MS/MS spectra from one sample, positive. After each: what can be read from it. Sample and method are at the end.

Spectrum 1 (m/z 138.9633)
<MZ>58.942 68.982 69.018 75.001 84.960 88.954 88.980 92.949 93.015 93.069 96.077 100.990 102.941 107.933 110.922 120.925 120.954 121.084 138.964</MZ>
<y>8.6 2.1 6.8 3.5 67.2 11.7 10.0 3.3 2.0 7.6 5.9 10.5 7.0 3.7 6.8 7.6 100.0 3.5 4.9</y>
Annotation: Reads as inorganic or metal-containing ion. Retention time: 0.2 min.

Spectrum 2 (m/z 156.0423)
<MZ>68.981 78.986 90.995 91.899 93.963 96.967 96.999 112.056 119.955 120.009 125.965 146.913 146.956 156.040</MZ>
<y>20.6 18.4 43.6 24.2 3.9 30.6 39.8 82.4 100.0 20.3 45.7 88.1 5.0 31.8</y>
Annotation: Best ion formula, uncertain: C5H11KNO2+. This ion alone may not settle the call. Much of the strong signal is not assigned to this ion. Retention time: 0.8 min.

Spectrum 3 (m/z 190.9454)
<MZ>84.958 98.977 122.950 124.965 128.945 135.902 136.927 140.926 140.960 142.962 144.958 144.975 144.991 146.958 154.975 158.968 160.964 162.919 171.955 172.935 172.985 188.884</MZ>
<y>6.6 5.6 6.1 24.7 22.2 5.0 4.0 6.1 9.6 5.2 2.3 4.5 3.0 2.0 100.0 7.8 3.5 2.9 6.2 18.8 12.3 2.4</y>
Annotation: Reads as inorganic or metal-containing ion. Retention time: 0.9 min.

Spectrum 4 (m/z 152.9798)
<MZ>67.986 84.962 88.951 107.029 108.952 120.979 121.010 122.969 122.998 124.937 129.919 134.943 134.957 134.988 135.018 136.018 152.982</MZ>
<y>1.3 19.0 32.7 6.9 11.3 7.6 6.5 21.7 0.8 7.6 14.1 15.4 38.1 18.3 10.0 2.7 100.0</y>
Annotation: Reads as inorganic or metal-containing ion. Retention time: 0.9 min.

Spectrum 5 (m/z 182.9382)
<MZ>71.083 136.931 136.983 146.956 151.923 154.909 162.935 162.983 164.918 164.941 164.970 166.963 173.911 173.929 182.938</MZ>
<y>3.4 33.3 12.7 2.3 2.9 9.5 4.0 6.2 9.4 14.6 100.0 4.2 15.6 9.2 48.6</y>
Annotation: Reads as inorganic or metal-containing ion. Retention time: 1.0 min.

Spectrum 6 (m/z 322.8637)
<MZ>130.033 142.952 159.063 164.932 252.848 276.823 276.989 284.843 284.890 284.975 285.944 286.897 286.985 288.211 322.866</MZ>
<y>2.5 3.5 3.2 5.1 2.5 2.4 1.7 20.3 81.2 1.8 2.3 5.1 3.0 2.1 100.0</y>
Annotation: Reads as inorganic or metal-containing ion. Retention time: 1.5 min.

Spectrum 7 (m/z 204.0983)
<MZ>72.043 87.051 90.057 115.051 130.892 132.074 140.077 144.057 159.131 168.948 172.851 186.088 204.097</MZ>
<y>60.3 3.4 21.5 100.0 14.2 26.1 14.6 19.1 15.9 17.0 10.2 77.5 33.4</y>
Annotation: C7H14N3O4+; most likely C7H13N3O4 as [M+H]+. No structure assigned. Retention time: 1.5 min.

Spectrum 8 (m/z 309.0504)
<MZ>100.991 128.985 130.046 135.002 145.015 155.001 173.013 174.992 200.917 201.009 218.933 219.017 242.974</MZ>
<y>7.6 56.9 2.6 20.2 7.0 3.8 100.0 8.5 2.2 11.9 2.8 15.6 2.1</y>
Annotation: Losses from the precursor: C6H12O6 to 128.985. Tentative formulas, best first: C8H13N4O7S+ 0.09. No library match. Retention time: 1.9 min.

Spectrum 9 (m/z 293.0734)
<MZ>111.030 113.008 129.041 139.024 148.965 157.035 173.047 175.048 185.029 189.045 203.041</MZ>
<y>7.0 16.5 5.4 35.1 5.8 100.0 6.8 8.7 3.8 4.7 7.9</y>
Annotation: Tentative formulas, best first: C8H13N4O8+ 0.33. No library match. Retention time: 1.9 min.

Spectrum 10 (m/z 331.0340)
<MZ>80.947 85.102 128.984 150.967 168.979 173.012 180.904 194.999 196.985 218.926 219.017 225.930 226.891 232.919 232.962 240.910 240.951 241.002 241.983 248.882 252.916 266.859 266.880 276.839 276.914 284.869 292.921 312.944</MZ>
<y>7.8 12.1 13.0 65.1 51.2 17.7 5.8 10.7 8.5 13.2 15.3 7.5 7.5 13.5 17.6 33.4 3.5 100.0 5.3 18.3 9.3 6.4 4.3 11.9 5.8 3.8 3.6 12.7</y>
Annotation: Losses from the precursor: C6H10O5 to 168.979. No formula scored well. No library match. Retention time: 2.0 min.

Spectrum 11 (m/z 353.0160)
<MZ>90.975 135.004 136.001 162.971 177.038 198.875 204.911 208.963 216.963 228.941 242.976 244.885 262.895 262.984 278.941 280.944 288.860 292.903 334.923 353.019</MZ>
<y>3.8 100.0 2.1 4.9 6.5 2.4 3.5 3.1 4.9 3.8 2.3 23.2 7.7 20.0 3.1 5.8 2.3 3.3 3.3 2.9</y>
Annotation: Reads as inorganic or metal-containing ion. Retention time: 2.0 min.

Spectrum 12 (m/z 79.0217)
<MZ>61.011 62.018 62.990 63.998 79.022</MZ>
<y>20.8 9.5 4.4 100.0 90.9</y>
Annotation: Best structure, with high confidence: Dimethyl sulfoxide, C[S+](C)[O-] (C2H6OS, [M+H]+). Retention time: 2.1 min.
Peaks:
79.022 = precursor
62.990 = CH3OS+ loss of CH4
61.011 = C2H5S+ loss of H2O
Candidates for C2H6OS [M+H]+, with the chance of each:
Dimethyl sulfoxide, C[S+](C)[O-] (0.90)
other (0.10)

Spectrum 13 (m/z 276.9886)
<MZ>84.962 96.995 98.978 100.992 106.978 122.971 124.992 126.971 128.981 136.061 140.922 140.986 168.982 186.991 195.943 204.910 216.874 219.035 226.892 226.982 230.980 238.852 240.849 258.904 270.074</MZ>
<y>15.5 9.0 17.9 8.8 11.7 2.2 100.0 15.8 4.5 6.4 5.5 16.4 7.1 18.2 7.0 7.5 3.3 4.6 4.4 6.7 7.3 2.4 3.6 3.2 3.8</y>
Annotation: Reads as inorganic or metal-containing ion. Retention time: 2.3 min.

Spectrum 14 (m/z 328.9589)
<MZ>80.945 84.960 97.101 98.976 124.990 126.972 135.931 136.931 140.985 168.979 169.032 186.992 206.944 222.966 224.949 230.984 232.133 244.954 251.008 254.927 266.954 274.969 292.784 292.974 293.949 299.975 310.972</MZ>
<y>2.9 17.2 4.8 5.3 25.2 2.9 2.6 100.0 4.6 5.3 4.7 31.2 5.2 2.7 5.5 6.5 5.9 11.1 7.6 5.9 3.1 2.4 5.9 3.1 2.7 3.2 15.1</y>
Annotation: Best ion formula, uncertain: C9H8NaO8P2+. Retention time: 2.4 min.

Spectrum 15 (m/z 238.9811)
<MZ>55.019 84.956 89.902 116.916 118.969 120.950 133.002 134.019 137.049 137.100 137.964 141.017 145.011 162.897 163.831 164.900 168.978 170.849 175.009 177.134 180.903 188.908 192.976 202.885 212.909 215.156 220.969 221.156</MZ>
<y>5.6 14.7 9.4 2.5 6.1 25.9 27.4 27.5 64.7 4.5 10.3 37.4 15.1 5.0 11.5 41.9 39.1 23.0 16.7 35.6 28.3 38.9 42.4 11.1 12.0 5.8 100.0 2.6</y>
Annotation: Losses from the precursor: H2O to 220.969, CH2O2 to 192.976. No formula scored well. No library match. Retention time: 2.8 min.

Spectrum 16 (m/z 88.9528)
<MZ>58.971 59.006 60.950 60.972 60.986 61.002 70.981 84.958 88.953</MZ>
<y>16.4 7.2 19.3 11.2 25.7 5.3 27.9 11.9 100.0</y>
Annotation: Reads as inorganic or metal-containing ion. This scan alone may not settle the call. Retention time: 2.9 min.

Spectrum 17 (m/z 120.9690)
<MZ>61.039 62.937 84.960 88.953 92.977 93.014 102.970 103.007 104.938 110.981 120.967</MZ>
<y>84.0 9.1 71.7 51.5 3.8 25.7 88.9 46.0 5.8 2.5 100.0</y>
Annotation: Reads as inorganic or metal-containing ion. Retention time: 3.7 min.

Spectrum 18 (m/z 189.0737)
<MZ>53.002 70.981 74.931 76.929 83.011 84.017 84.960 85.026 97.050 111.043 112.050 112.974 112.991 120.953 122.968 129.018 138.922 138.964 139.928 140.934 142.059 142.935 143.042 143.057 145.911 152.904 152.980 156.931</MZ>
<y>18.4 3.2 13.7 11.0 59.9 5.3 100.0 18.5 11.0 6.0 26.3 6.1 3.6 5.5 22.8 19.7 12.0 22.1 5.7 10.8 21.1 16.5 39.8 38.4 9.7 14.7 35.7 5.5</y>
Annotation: No formula scored well. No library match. Retention time: 4.0 min.

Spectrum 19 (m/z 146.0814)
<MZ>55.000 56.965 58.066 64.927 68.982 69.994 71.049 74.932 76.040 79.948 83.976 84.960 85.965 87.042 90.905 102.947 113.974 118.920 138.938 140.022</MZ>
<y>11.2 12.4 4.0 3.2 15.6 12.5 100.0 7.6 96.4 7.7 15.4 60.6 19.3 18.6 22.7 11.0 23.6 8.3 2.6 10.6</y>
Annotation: The ion is C6H12NO3+. This scan alone may not settle the call. Much of the strong signal is not assigned to this ion. Retention time: 4.1 min.

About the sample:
Sample origin: Mus musculus
Mass spectrometer: 6545 Q-TOF LC/MS
Preparation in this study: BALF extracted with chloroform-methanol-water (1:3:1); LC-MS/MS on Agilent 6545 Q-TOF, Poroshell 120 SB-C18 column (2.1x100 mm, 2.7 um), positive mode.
Run details: treatment: LPS ARDS plus IL4 engineered EVs; health: ARDS model; latitude and longitude as deposited: 40.00 N, 83.02 W; extract: chloroform-methanol-water (1:3:1); material: bronchoalveolar lavage fluid
Study: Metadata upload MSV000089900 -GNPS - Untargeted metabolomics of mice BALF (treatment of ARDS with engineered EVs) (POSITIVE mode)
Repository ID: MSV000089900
